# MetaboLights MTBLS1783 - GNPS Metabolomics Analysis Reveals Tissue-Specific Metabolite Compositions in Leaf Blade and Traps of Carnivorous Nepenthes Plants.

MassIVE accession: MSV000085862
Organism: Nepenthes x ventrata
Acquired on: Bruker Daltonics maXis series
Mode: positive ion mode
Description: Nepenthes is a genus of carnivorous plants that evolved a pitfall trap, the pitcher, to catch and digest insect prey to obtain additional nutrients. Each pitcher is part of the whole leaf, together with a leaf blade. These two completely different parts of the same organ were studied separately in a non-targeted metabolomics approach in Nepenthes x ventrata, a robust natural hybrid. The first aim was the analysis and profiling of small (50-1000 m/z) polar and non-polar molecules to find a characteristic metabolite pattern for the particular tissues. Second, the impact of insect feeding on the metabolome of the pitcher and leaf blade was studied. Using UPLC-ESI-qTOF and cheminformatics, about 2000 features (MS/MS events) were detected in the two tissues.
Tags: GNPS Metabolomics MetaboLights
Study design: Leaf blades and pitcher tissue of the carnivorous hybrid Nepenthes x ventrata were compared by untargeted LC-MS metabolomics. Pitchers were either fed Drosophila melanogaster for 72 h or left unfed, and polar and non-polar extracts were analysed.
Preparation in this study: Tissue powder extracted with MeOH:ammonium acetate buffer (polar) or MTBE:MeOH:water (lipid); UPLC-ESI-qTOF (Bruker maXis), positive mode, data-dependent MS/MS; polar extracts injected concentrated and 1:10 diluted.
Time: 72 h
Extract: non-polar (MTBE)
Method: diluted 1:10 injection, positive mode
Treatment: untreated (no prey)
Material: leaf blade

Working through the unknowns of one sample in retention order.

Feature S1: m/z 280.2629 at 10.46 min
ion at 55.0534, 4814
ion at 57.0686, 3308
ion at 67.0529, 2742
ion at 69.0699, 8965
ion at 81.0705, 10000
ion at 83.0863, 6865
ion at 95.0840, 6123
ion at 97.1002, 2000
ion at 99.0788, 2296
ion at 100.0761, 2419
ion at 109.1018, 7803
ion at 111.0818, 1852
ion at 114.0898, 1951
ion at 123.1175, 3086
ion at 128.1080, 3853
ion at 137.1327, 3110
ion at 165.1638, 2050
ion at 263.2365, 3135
Ion formula C18H34NO+; adduct and structure open. A better scan would help confirm this.

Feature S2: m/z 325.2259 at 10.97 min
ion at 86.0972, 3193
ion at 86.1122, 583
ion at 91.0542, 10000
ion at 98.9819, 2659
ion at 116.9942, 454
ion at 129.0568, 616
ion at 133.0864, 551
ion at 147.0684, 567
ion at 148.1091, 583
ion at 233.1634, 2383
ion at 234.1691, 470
By mass alone: 133.0864 C6H13O3+, 91.0542 C7H7+. Formula: undetermined. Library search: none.

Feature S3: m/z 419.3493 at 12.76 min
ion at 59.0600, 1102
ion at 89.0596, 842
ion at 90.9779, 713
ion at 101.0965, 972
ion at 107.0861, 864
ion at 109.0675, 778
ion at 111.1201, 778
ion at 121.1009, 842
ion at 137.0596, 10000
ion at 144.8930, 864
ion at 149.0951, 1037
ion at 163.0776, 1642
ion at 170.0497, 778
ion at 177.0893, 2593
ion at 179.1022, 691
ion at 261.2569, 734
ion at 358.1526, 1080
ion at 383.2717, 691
Best ion formula, uncertain: C27H47O3+. A better scan would help confirm this.
Candidates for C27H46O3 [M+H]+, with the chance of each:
0.31 Cc1cc(O)cc2c1OC(C)(CCCC(C)CCCC(C)CCCC(C)CO)CC2
0.69 not listed
Annotated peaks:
261.2569 = C19H33+
149.0951 = C10H13O+
137.0596 = C8H9O2+
121.1009 = C9H13+
107.0861 = C8H11+
101.0965 = C6H13O+
